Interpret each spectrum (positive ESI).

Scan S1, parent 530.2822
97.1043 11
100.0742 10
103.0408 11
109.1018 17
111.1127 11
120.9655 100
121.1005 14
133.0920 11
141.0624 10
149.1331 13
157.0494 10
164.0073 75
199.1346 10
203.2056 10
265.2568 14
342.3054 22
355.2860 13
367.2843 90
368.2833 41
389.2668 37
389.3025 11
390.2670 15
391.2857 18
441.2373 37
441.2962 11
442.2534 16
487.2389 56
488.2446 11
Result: Ion formula probably C24H46NNaO8P+. (p = 0.76). RT = 6.5 min.
Peak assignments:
487.2389 = C22H41NaO8P+
390.2670 = C23H36NO4+
389.3025 = C23H42NaO3+
389.2668 = C22H38NaO4+
355.2860 = C21H39O4+
164.0073 = C2H8NNaO4P+
157.0494 = C7H9O4+
149.1331 = C11H17+
121.1005 = C9H13+
109.1018 = C8H13+
100.0742 = C5H10NO+

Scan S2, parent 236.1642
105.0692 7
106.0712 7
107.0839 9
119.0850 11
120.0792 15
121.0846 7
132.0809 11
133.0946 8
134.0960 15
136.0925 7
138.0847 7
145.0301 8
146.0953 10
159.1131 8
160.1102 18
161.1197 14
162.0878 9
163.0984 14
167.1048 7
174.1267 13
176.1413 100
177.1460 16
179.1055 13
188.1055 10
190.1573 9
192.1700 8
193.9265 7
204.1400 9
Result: Ion formula probably C14H22NO2+. (p = 0.54). RT = 6.5 min.
Peak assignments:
204.1400 = C13H18NO+
190.1573 = C13H20N+
188.1055 = C12H14NO+
179.1055 = C11H15O2+
176.1413 = C12H18N+
174.1267 = C12H16N+
167.1048 = C10H15O2+
160.1102 = C11H14N+
146.0953 = C10H12N+
134.0960 = C9H12N+
132.0809 = C9H10N+
120.0792 = C8H10N+
119.0850 = C9H11+
107.0839 = C8H11+
105.0692 = C8H9+

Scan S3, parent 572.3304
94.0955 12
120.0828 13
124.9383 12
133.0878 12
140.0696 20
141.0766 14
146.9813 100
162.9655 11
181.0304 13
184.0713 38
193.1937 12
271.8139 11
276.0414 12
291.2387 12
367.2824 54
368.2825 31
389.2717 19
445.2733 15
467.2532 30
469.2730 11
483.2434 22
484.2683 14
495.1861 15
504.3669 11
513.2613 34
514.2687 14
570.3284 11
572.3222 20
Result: Ion formula probably C27H52NNaO8P+. Another ion of the same compound would help confirm this. (p = 0.69). RT = 6.6 min.
Peak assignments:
513.2613 = C24H43NaO8P+
483.2434 = C23H41NaO7P+
389.2717 = C24H37O4+
146.9813 = C2H5NaO4P+

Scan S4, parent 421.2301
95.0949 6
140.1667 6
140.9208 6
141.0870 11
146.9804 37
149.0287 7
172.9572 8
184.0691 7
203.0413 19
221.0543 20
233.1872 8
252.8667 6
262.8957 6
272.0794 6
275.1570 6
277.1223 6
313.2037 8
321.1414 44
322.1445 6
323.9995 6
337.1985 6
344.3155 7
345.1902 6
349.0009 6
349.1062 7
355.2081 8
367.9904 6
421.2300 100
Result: [M+Na]+ of C18H39O7P; best candidate, uncertain: Tri(butoxyethyl)phosphate, CCCCOCCOP(=O)(OCCOCCCC)OCCOCCCC. RT = 6.5 min

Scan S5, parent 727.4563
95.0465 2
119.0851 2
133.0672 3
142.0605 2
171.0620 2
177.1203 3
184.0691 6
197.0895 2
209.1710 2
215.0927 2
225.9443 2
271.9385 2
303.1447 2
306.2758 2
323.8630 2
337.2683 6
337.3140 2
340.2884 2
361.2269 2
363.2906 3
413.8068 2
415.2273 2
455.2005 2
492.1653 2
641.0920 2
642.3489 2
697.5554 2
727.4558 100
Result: Ion formula probably C37H68NaO12+. Another ion of the same compound would help confirm this. RT = 6.7 min

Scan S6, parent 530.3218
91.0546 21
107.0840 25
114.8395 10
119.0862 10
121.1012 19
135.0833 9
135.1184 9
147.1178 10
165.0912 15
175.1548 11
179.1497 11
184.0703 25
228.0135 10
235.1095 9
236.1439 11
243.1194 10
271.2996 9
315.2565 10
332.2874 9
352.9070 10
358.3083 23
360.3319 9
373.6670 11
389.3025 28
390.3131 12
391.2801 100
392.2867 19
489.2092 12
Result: Ion formula probably C27H49NO7P+. Likely class: Glycerophospholipids. This scan alone may not settle the call. (p = 0.72). RT = 6.4 min.
Peak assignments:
392.2867 = C20H43NO4P+
391.2801 = C24H39O4+
390.3131 = C21H45NO3P+
389.3025 = C25H41O3+
358.3083 = C24H40NO+
271.2996 = C18H39O+
236.1439 = C17H18N+
165.0912 = C10H13O2+
147.1178 = C11H15+
135.1184 = C10H15+
121.1012 = C9H13+
119.0862 = C9H11+
107.0840 = C8H11+
91.0546 = C7H7+

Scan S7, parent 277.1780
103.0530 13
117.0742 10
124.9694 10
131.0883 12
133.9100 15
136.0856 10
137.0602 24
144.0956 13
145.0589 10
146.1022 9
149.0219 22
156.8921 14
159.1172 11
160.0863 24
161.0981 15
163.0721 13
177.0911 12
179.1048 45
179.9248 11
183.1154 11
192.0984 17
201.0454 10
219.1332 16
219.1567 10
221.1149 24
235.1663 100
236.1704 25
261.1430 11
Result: Ion formula probably C17H25O3+. This scan alone may not settle the call. (p = 0.84). RT = 6.6 min.
Structure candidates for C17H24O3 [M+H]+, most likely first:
C=C1C(C2C(CCC(C)=O)C2(C)C)=CCC1OC(C)=O 0.07
(6-tert-butyl-2,2,4-trimethyl-3H-1-benzofuran-5-yl) acetate, CC(=O)Oc1c(C(C)(C)C)cc2c(c1C)CC(C)(C)O2 0.03
CC(=O)Oc1c(C)cc2c(c1O)C(C)CCC2C(C)C 0.03
none of these 0.87
Peak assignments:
235.1663 = C15H23O2+
221.1149 = C13H17O3+
183.1154 = C14H15+
179.1048 = C11H15O2+
177.0911 = C11H13O2+
159.1172 = C12H15+
149.0219 = C8H5O3+
137.0602 = C8H9O2+
103.0530 = C8H7+

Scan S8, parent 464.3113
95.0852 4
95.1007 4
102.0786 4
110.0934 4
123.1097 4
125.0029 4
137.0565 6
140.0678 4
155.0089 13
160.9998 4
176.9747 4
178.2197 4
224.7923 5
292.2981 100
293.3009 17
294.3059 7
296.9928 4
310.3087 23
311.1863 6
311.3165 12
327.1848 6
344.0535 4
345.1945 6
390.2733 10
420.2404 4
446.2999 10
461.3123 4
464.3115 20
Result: Ion C23H47NO6P+, likely [M+H]+ of C23H46NO6P; structure open. Likely class: Glycerophospholipids. (p = 0.92). RT = 6.4 min.
Structure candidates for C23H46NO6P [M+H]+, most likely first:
CCCCCC=CCC=CCCCCCCCCNCCOP(=O)(O)OCC(O)CO (in silico) 0.14
none of these 0.86
Peak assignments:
464.3115 = C23H47NO6P+ (precursor)
446.2999 = C23H45NO5P+
390.2733 = C20H41NO4P+
310.3087 = C20H40NO+
292.2981 = C20H38N+
155.0089 = C3H8O5P+

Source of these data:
Organism or sample type: Homo sapiens
MS platform: maXis
Sample: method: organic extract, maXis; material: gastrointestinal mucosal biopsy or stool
Project: Human dataset
Keywords: Human, Gastrointestinal tract
